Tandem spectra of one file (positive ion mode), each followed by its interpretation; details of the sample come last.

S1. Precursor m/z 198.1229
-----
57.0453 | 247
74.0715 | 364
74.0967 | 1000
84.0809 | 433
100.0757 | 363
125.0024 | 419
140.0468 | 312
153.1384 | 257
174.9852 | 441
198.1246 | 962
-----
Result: Best ion formula, uncertain: C9H16N3O2+. (p = 0.59). Elutes at 65 s.
Peak formulas, by exact mass: 57.0453 = C2H5N2+; 74.0967 = C4H12N+; 84.0809 = C5H10N+; 100.0757 = C5H10NO+ (loss of C4H6N2O); 140.0468 = C5H6N3O2+ (loss of C4H10); 198.1246 = C9H16N3O2+ (precursor)

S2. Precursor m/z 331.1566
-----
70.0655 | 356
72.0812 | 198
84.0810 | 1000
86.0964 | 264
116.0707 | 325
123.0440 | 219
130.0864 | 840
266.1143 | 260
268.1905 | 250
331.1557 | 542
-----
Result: Fragments with one fitting formula: 116.0707 C5H10NO2+, 86.0964 C5H12N+, 84.0810 C5H10N+, 72.0812 C4H10N+, 70.0655 C4H8N+. Possible markers: 86.0964 (leucine or isoleucine immonium), 84.0810 (lysine or pipecolate immonium), 70.0655 (proline immonium). Elutes at 79 s.

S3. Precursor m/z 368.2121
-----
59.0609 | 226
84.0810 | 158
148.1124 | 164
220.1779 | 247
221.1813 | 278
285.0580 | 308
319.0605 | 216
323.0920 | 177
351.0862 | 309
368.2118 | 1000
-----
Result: Fragments with one fitting formula: 148.1124 C10H14N+, 84.0810 C5H10N+, 59.0609 C2H7N2+. Possible markers: 84.0810 (lysine or pipecolate immonium). Elutes at 183 s.

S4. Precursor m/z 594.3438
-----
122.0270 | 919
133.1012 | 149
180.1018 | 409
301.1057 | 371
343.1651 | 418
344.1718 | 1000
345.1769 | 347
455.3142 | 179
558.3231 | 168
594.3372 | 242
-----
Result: Neutral losses: 2 H2O to 558.3231. Elutes at 219 s.

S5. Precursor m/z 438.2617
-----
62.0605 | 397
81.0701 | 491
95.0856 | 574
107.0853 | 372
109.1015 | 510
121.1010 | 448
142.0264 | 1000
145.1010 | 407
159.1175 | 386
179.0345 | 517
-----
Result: Ranked ion formulas (unconfirmed): C27H36NO4+, score 0.30; C20H41NO7P+, score 0.18. Fragments with one fitting formula: 159.1175 C12H15+, 145.1010 C11H13+, 109.1015 C8H13+, 107.0853 C8H11+, 95.0856 C7H11+, 81.0701 C6H9+, 62.0605 C2H8NO+. Elutes at 220 s.

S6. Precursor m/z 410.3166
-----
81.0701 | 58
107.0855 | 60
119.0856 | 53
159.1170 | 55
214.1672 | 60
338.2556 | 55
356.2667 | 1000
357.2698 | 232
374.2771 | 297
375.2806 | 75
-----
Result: Fragments with one fitting formula: 159.1170 C12H15+, 119.0856 C9H11+, 107.0855 C8H11+, 81.0701 C6H9+. Elutes at 227 s.

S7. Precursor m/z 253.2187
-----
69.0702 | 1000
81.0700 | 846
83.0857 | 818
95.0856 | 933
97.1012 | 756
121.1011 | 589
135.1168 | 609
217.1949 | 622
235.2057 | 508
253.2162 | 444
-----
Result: Not annotated. Elutes at 237 s.

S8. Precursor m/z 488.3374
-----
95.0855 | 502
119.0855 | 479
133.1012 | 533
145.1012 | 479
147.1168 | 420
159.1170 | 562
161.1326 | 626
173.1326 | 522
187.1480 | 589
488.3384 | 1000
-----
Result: Best ion formula, uncertain: C29H46NO5+. This ion alone may not settle the call. (p = 0.80). Elutes at 252 s.
Peak formulas, by exact mass: 95.0855 = C7H11+; 119.0855 = C9H11+; 145.1012 = C11H13+; 147.1168 = C11H15+; 159.1170 = C12H15+; 161.1326 = C12H17+; 173.1326 = C13H17+; 187.1480 = C14H19+; 488.3384 = C29H46NO5+ (precursor)

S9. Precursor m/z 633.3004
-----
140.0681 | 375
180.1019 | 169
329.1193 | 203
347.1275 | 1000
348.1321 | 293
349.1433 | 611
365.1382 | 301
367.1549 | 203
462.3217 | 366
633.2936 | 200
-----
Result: Unassigned. Elutes at 271 s.

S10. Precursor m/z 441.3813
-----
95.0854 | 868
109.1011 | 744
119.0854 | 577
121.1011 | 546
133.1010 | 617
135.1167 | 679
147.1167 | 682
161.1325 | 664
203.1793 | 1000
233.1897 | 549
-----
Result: Ranked ion formulas (unconfirmed): C29H49N2O+, score 0.34. Fragments with one fitting formula: 161.1325 C12H17+, 147.1167 C11H15+, 135.1167 C10H15+, 119.0854 C9H11+, 109.1011 C8H13+, 95.0854 C7H11+. Elutes at 281 s.

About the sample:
Organism: Mus musculus
Acquired on: Q Exactive
Study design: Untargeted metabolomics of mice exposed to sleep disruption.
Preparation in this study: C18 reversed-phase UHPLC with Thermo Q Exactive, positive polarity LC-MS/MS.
Run details: method: C18 reversed-phase UHPLC, positive mode, Q Exactive; strain: C57BL/6N; treatment: sleep disruption (group not specified)
Project: ONR MouseStudy
